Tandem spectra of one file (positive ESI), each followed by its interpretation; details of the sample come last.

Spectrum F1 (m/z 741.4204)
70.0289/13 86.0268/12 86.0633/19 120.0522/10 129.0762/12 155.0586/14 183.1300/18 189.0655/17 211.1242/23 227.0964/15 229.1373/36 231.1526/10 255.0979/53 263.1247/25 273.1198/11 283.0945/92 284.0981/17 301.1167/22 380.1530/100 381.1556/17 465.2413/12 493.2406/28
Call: Small ions: 70.0289 C3H4NO+. No confident formula. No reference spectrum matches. RT = 4.1 min

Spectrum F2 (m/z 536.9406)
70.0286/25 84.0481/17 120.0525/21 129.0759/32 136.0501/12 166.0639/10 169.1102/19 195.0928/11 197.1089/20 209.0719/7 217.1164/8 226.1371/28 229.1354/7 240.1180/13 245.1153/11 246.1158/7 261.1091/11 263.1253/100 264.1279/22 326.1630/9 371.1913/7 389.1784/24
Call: Small ions: 136.0501 C6H6N3O+, 70.0286 C3H4NO+. No confident formula. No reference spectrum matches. RT = 9.4 min

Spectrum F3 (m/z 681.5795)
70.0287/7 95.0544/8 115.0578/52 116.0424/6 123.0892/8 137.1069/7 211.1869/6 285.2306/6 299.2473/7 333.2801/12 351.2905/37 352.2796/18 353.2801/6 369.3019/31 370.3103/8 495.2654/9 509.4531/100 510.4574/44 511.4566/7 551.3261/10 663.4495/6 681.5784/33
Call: Ion formula probably C40H77N2O6+. This spectrum alone may not be enough to confirm it. RT = 7.2 min

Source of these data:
Species: Staphylococcus sp.
Instrument: impact HD
Extract: SPE HLB, 100% MeOH elution
Material: culture extract of skin isolate
Setting: human skin isolate
Medium: TSB
Title: Human Skin Microbiome Isolates
